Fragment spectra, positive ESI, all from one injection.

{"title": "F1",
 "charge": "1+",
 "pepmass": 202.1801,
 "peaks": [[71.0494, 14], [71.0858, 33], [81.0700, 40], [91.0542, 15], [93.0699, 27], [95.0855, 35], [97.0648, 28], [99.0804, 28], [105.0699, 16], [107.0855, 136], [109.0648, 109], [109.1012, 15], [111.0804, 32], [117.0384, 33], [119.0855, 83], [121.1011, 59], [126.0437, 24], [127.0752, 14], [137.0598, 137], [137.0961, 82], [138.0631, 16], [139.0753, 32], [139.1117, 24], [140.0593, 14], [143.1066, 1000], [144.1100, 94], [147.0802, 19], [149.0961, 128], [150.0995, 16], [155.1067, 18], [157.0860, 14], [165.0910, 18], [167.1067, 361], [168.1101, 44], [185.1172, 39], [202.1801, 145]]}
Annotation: Tentatively Hexanoylcholine, CCCCCC(=O)OCC[N+](C)(C)C (C11H24NO2, [M]+). RT 119 s.
Structure candidates for C11H24NO2 [M]+, most likely first: 0.70 Hexanoylcholine, CCCCCC(=O)OCC[N+](C)(C)C; 0.30 not listed
Peak formulas, by exact mass: m/z 81.0700 C6H9+; m/z 107.0855 C8H11+; m/z 109.0648 C7H9O+; m/z 143.1066 C8H15O2+; m/z 202.1801 precursor

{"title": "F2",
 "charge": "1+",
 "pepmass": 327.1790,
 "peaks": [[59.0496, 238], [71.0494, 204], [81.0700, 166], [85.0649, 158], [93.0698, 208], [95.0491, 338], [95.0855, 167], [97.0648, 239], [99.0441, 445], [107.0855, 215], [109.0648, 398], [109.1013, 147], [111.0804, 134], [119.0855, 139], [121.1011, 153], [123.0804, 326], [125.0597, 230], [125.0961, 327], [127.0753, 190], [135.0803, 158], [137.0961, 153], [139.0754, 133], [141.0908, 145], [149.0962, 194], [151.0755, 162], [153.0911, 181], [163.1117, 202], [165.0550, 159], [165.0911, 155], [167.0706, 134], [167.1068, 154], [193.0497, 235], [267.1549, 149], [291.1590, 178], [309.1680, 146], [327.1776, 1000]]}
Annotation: Tentative composition C17H27O6+. Another ion of the same compound would help confirm this. RT 119 s.
Peak formulas, by exact mass: m/z 59.0496 C3H7O+; m/z 71.0494 C4H7O+; m/z 81.0700 C6H9+; m/z 85.0649 C5H9O+; m/z 93.0698 C7H9+; m/z 95.0491 C6H7O+; m/z 95.0855 C7H11+; m/z 97.0648 C6H9O+; m/z 99.0441 C5H7O2+; m/z 107.0855 C8H11+; m/z 109.0648 C7H9O+; m/z 109.1013 C8H13+; m/z 111.0804 C7H11O+; m/z 119.0855 C9H11+; m/z 125.0597 C7H9O2+; m/z 127.0753 C7H11O2+; m/z 137.0961 C9H13O+; m/z 139.0754 C8H11O2+; m/z 141.0908 C8H13O2+; m/z 151.0755 C9H11O2+; m/z 153.0911 C9H13O2+; m/z 163.1117 C11H15O+; m/z 165.0550 C9H9O3+; m/z 165.0911 C10H13O2+; m/z 167.0706 C9H11O3+; m/z 167.1068 C10H15O2+; m/z 291.1590 C17H23O4+; m/z 309.1680 C17H25O5+; m/z 327.1776 precursor

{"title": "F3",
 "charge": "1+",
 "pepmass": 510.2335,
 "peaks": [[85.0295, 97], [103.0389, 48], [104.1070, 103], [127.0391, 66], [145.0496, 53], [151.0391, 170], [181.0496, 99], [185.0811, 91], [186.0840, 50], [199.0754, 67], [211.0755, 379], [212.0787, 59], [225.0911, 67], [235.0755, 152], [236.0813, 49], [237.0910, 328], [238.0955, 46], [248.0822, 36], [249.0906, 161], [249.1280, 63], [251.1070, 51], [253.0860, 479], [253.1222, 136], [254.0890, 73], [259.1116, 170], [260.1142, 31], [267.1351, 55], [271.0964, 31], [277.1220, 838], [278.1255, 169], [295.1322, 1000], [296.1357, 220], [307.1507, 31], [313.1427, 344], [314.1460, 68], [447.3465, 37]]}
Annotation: Ion C25H36NO10+, likely [M+NH4]+ of C25H32O10; structure open. RT 120 s.
Peak formulas, by exact mass: m/z 85.0295 C4H5O2+; m/z 103.0389 C4H7O3+; m/z 127.0391 C6H7O3+; m/z 145.0496 C6H9O4+; m/z 151.0391 C8H7O3+; m/z 181.0496 C9H9O4+; m/z 185.0811 C9H13O4+; m/z 199.0754 C13H11O2+; m/z 211.0755 C14H11O2+; m/z 225.0911 C15H13O2+; m/z 235.0755 C16H11O2+; m/z 237.0910 C16H13O2+; m/z 249.0906 C17H13O2+; m/z 249.1280 C18H17O+; m/z 251.1070 C17H15O2+; m/z 253.0860 C16H13O3+; m/z 253.1222 C17H17O2+; m/z 259.1116 C19H15O+; m/z 277.1220 C19H17O2+; m/z 313.1427 C19H21O4+

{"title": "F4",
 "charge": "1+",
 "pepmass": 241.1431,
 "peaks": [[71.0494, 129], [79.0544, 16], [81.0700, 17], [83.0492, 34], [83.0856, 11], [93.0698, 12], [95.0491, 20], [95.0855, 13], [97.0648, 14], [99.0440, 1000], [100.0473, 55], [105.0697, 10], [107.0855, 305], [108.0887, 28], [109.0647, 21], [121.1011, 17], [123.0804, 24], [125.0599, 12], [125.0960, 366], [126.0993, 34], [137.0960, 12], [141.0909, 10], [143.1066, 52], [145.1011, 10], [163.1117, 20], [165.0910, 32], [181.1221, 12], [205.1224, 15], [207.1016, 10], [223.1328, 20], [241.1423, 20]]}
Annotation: Ion C13H21O4+, likely [M+H]+ of C13H20O4; structure open. RT 121 s.
Structure candidates for C13H20O4 [M+H]+, most likely first: 0.13 6,6-dimethylundecane-2,5,7,10-tetrone, CC(=O)CCC(=O)C(C)(C)C(=O)CCC(C)=O (in silico); 0.08 tridecane-2,5,9,12-tetrone, CC(=O)CCC(=O)CCCC(=O)CCC(C)=O; 0.03 CC12CCC3(OO1)C(C)(C)CCC(=O)C3(C)O2; 0.76 not listed
Peak formulas, by exact mass: m/z 71.0494 C4H7O+; m/z 99.0440 C5H7O2+; m/z 107.0855 C8H11+; m/z 143.1066 C8H15O2+; m/z 241.1423 precursor

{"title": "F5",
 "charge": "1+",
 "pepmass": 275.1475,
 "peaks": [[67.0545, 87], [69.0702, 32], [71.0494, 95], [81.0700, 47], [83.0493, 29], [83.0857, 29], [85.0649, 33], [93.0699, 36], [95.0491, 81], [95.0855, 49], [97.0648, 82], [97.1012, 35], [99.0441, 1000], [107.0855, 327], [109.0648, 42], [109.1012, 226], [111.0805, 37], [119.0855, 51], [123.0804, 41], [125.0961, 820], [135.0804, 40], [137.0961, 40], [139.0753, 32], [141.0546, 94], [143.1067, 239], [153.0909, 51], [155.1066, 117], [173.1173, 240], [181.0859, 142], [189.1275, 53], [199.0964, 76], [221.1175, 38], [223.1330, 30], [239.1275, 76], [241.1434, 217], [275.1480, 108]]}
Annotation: Ion C13H23O6+, likely [M+H]+ of C13H22O6; structure open. RT 121 s.
Peak formulas, by exact mass: m/z 67.0545 C5H7+; m/z 71.0494 C4H7O+; m/z 81.0700 C6H9+; m/z 95.0491 C6H7O+; m/z 95.0855 C7H11+; m/z 97.0648 C6H9O+; m/z 99.0441 C5H7O2+; m/z 107.0855 C8H11+; m/z 109.0648 C7H9O+; m/z 109.1012 C8H13+; m/z 119.0855 C9H11+; m/z 137.0961 C9H13O+; m/z 141.0546 C7H9O3+; m/z 143.1067 C8H15O2+; m/z 153.0909 C9H13O2+; m/z 155.1066 C9H15O2+; m/z 173.1173 C9H17O3+; m/z 181.0859 C10H13O3+; m/z 199.0964 C10H15O4+; m/z 239.1275 C13H19O4+; m/z 275.1480 precursor

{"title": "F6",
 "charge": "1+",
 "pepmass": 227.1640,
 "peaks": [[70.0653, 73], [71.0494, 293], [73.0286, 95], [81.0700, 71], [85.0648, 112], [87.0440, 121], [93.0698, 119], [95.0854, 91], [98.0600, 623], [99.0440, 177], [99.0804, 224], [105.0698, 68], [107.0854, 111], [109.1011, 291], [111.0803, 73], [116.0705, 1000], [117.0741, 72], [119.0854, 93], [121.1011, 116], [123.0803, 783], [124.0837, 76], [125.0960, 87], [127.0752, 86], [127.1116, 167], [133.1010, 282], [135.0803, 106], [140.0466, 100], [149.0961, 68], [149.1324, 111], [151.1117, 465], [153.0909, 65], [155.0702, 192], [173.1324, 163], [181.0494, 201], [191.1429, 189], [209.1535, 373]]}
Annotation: Ion C13H23O3+, likely [M+H]+ of C13H22O3; structure open. RT 121 s.
Peak formulas, by exact mass: m/z 71.0494 C4H7O+; m/z 73.0286 C3H5O2+; m/z 81.0700 C6H9+; m/z 85.0648 C5H9O+; m/z 87.0440 C4H7O2+; m/z 93.0698 C7H9+; m/z 95.0854 C7H11+; m/z 99.0440 C5H7O2+; m/z 99.0804 C6H11O+; m/z 105.0698 C8H9+; m/z 107.0854 C8H11+; m/z 109.1011 C8H13+; m/z 111.0803 C7H11O+; m/z 119.0854 C9H11+; m/z 127.0752 C7H11O2+; m/z 127.1116 C8H15O+; m/z 149.1324 C11H17+; m/z 151.1117 C10H15O+; m/z 153.0909 C9H13O2+; m/z 155.0702 C8H11O3+; m/z 173.1324 C13H17+; m/z 191.1429 C13H19O+; m/z 209.1535 C13H21O2+

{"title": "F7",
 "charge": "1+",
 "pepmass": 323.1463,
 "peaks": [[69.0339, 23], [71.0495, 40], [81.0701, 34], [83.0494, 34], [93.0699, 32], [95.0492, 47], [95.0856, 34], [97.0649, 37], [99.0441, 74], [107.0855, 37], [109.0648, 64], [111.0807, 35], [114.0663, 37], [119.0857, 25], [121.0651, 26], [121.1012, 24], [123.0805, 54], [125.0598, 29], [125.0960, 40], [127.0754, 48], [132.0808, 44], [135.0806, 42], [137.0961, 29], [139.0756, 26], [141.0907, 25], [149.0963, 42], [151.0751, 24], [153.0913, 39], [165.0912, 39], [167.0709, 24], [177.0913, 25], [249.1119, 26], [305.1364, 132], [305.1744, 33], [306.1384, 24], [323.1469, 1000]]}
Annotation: Ion C15H24NaO6+, likely [M+Na]+ of C15H24O6; structure open. RT 121 s.
Peak formulas, by exact mass: m/z 69.0339 C4H5O+; m/z 71.0495 C4H7O+; m/z 81.0701 C6H9+; m/z 83.0494 C5H7O+; m/z 93.0699 C7H9+; m/z 95.0492 C6H7O+; m/z 95.0856 C7H11+; m/z 97.0649 C6H9O+; m/z 99.0441 C5H7O2+; m/z 107.0855 C8H11+; m/z 109.0648 C7H9O+; m/z 111.0807 C7H11O+; m/z 119.0857 C9H11+; m/z 121.0651 C8H9O+; m/z 125.0598 C7H9O2+; m/z 127.0754 C7H11O2+; m/z 137.0961 C9H13O+; m/z 139.0756 C8H11O2+; m/z 141.0907 C8H13O2+; m/z 151.0751 C9H11O2+; m/z 153.0913 C9H13O2+; m/z 165.0912 C10H13O2+; m/z 167.0709 C9H11O3+; m/z 177.0913 C11H13O2+; m/z 249.1119 C14H17O4+; m/z 305.1364 C15H22NaO5+; m/z 323.1469 precursor

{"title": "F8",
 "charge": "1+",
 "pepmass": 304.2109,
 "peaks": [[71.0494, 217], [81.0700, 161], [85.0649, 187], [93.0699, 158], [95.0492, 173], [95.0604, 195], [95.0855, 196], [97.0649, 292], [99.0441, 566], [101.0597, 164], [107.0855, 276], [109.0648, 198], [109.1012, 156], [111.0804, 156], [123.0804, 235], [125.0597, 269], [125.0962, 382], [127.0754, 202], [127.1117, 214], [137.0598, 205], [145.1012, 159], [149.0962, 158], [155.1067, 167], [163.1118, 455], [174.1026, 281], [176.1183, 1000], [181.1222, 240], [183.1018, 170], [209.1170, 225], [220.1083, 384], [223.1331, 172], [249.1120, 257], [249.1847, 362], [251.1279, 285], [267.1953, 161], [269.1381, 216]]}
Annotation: Ion C15H30NO5+, likely [M+NH4]+ of C15H26O5; structure open. Another ion of the same compound would help confirm this. RT 122 s.
Peak formulas, by exact mass: m/z 71.0494 C4H7O+; m/z 81.0700 C6H9+; m/z 85.0649 C5H9O+; m/z 93.0699 C7H9+; m/z 95.0492 C6H7O+; m/z 95.0855 C7H11+; m/z 97.0649 C6H9O+; m/z 99.0441 C5H7O2+; m/z 101.0597 C5H9O2+; m/z 107.0855 C8H11+; m/z 109.0648 C7H9O+; m/z 109.1012 C8H13+; m/z 111.0804 C7H11O+; m/z 125.0597 C7H9O2+; m/z 127.0754 C7H11O2+; m/z 127.1117 C8H15O+; m/z 137.0598 C8H9O2+; m/z 145.1012 C11H13+; m/z 155.1067 C9H15O2+; m/z 163.1118 C11H15O+; m/z 209.1170 C12H17O3+; m/z 223.1331 C13H19O3+

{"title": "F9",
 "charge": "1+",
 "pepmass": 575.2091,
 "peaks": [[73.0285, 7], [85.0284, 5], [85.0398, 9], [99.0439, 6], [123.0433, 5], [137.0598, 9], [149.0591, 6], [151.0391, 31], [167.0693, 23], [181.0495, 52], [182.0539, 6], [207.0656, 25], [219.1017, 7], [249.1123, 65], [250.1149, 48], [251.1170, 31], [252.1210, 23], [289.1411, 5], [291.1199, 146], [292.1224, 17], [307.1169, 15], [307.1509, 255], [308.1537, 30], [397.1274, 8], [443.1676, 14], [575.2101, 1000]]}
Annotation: Tentatively Lyoniside, COc1cc(C2c3c(cc(OC)c(O)c3OC)CC(CO)C2COC2OCC(O)C(O)C2O)cc(OC)c1O or a related isomer (C27H36O12, [M+Na]+). RT 123 s.
Structure candidates for C27H36O12 [M+Na]+, most likely first: 0.19 Lyoniside, COc1cc(C2c3c(cc(OC)c(O)c3OC)CC(CO)C2COC2OCC(O)C(O)C2O)cc(OC)c1O; 0.05 COc1cc(C2c3c(cc(OC)c(OC4OCC(O)C(O)C4O)c3OC)CC(CO)C2CO)cc(OC)c1O; 0.76 not listed
Peak formulas, by exact mass: m/z 151.0391 C8H7O3+; m/z 167.0693 C9H11O3+; m/z 181.0495 C9H9O4+; m/z 207.0656 C11H11O4+; m/z 249.1123 C14H17O4+; m/z 291.1199 C14H20NaO5+; m/z 307.1509 C15H24NaO5+; m/z 443.1676 C22H28NaO8+; m/z 575.2101 precursor

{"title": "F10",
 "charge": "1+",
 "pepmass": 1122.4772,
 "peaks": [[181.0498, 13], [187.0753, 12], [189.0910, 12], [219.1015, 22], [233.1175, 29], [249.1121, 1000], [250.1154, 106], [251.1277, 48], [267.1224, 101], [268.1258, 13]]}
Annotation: Tentatively Lyoniside, COc1cc(C2c3c(cc(OC)c(O)c3OC)CC(CO)C2COC2OCC(O)C(O)C2O)cc(OC)c1O or a related isomer (C27H36O12, [2M+NH4]+). Another ion of the same compound would help confirm this. RT 124 s.
Peak formulas, by exact mass: m/z 249.1121 C14H17O4+; m/z 251.1277 C14H19O4+; m/z 267.1224 C14H19O5+

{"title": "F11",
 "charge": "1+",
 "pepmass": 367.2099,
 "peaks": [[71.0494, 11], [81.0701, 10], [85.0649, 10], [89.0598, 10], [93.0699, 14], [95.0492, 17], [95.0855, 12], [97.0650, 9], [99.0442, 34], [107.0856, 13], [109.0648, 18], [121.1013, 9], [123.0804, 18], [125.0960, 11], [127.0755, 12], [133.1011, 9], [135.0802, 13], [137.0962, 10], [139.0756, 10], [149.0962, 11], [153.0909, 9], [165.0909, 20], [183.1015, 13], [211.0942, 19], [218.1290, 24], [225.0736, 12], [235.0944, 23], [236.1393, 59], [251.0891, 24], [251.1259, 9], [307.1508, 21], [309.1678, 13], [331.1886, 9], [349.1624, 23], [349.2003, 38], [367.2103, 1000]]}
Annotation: Ion C20H31O6+, likely [M+H]+ of C20H30O6; structure open. A better scan would help confirm this. RT 125 s.
Peak formulas, by exact mass: m/z 71.0494 C4H7O+; m/z 81.0701 C6H9+; m/z 85.0649 C5H9O+; m/z 89.0598 C4H9O2+; m/z 93.0699 C7H9+; m/z 95.0492 C6H7O+; m/z 95.0855 C7H11+; m/z 97.0650 C6H9O+; m/z 99.0442 C5H7O2+; m/z 107.0856 C8H11+; m/z 109.0648 C7H9O+; m/z 127.0755 C7H11O2+; m/z 137.0962 C9H13O+; m/z 139.0756 C8H11O2+; m/z 153.0909 C9H13O2+; m/z 165.0909 C10H13O2+; m/z 183.1015 C10H15O3+; m/z 218.1290 C14H18O2+•; m/z 236.1393 C14H20O3+•; m/z 309.1678 C17H25O5+; m/z 331.1886 C20H27O4+; m/z 349.2003 C20H29O5+; m/z 367.2103 precursor

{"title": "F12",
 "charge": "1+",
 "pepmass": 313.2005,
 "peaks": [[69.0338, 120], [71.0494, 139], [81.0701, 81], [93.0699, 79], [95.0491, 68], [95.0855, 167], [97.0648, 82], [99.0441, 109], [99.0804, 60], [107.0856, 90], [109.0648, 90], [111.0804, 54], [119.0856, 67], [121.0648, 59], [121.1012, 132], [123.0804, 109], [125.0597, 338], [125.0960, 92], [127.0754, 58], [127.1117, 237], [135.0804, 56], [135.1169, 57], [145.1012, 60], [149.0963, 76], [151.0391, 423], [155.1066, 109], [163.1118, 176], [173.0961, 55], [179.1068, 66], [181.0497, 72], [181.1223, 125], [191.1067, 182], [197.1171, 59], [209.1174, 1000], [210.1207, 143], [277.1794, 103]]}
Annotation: Ion C17H29O5+, likely [M+H]+ of C17H28O5; structure open. A better scan would help confirm this. RT 125 s.
Structure candidates for C17H28O5 [M+H]+, most likely first: 0.06 CCC1OC(=O)C(C)C(O)C(C)CC(C)C(=O)C=C(C)C1O; 0.04 Methynolide, CCC1OC(=O)C(C)C(O)C(C)CC(C)C(=O)C=CC1(C)O; 0.90 not listed
Peak formulas, by exact mass: m/z 69.0338 C4H5O+; m/z 71.0494 C4H7O+; m/z 81.0701 C6H9+; m/z 93.0699 C7H9+; m/z 95.0491 C6H7O+; m/z 95.0855 C7H11+; m/z 97.0648 C6H9O+; m/z 99.0441 C5H7O2+; m/z 99.0804 C6H11O+; m/z 107.0856 C8H11+; m/z 109.0648 C7H9O+; m/z 111.0804 C7H11O+; m/z 119.0856 C9H11+; m/z 121.0648 C8H9O+; m/z 125.0597 C7H9O2+; m/z 127.0754 C7H11O2+; m/z 127.1117 C8H15O+; m/z 135.1169 C10H15+; m/z 145.1012 C11H13+; m/z 151.0391 C8H7O3+; m/z 155.1066 C9H15O2+; m/z 163.1118 C11H15O+; m/z 179.1068 C11H15O2+; m/z 181.1223 C11H17O2+; m/z 197.1171 C11H17O3+; m/z 209.1174 C12H17O3+; m/z 277.1794 C17H25O3+

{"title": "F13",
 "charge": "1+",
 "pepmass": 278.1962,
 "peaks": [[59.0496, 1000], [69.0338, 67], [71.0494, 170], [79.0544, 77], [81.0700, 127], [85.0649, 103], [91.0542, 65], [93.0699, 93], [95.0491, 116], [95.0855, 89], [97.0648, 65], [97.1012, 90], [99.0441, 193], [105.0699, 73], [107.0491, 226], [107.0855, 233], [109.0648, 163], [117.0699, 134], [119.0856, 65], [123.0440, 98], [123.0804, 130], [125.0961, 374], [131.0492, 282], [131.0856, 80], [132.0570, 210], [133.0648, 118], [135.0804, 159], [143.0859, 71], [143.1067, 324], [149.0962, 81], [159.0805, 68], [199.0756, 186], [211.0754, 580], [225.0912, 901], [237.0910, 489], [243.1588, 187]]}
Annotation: Ion C13H28NO5+, likely [M+NH4]+ of C13H24O5; structure open. A better scan would help confirm this. RT 125 s.
Peak formulas, by exact mass: m/z 59.0496 C3H7O+; m/z 69.0338 C4H5O+; m/z 71.0494 C4H7O+; m/z 79.0544 C6H7+; m/z 81.0700 C6H9+; m/z 85.0649 C5H9O+; m/z 91.0542 C7H7+; m/z 93.0699 C7H9+; m/z 95.0491 C6H7O+; m/z 95.0855 C7H11+; m/z 97.0648 C6H9O+; m/z 97.1012 C7H13+; m/z 99.0441 C5H7O2+; m/z 105.0699 C8H9+; m/z 107.0491 C7H7O+; m/z 107.0855 C8H11+; m/z 109.0648 C7H9O+; m/z 117.0699 C9H9+; m/z 119.0856 C9H11+; m/z 123.0440 C7H7O2+; m/z 131.0492 C9H7O+; m/z 131.0856 C10H11+; m/z 132.0570 C9H8O+•; m/z 133.0648 C9H9O+; m/z 143.0859 C11H11+; m/z 143.1067 C8H15O2+; m/z 243.1588 C13H23O4+

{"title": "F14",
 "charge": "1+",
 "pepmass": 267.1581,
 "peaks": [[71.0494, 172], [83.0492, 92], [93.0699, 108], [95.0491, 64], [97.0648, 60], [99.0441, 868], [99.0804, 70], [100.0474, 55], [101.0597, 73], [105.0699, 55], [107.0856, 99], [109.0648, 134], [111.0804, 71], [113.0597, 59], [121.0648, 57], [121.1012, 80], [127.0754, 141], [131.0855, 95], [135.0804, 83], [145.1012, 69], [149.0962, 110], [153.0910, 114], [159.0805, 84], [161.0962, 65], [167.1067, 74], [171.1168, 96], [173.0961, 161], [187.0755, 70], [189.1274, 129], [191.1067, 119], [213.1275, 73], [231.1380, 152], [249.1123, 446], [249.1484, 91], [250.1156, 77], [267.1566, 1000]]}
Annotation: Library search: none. No formula scored well. Neutral losses: H2O to 249.1484, 2 H2O to 231.1380. Fragments with one fitting formula: 145.1012 C11H13+, 131.0855 C10H11+, 107.0856 C8H11+, 105.0699 C8H9+, 93.0699 C7H9+. RT 125 s.

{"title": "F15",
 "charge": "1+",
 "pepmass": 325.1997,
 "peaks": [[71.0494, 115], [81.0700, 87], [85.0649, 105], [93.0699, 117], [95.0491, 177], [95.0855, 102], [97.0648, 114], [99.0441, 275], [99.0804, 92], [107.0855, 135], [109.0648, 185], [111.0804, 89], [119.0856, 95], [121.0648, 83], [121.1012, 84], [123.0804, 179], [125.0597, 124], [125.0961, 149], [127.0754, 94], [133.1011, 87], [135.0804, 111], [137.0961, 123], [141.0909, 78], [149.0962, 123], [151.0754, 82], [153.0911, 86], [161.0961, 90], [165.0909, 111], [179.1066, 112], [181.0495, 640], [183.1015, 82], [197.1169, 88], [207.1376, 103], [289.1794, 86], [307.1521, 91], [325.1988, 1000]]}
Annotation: Ion C18H29O5+, likely [M+H]+ of C18H28O5; structure open. A better scan would help confirm this. RT 125 s.
Peak formulas, by exact mass: m/z 71.0494 C4H7O+; m/z 81.0700 C6H9+; m/z 85.0649 C5H9O+; m/z 93.0699 C7H9+; m/z 95.0491 C6H7O+; m/z 95.0855 C7H11+; m/z 97.0648 C6H9O+; m/z 99.0441 C5H7O2+; m/z 99.0804 C6H11O+; m/z 107.0855 C8H11+; m/z 109.0648 C7H9O+; m/z 111.0804 C7H11O+; m/z 119.0856 C9H11+; m/z 121.0648 C8H9O+; m/z 125.0597 C7H9O2+; m/z 127.0754 C7H11O2+; m/z 137.0961 C9H13O+; m/z 141.0909 C8H13O2+; m/z 151.0754 C9H11O2+; m/z 153.0911 C9H13O2+; m/z 161.0961 C11H13O+; m/z 165.0909 C10H13O2+; m/z 179.1066 C11H15O2+; m/z 181.0495 C9H9O4+; m/z 183.1015 C10H15O3+; m/z 197.1169 C11H17O3+; m/z 207.1376 C13H19O2+; m/z 289.1794 C18H25O3+; m/z 325.1988 precursor

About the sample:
Species: Homo sapiens
Acquired on: Q Exactive
Material: oral cavity swab
Time: day 6
Method: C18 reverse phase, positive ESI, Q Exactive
Extract: ethanol-water (9:1)
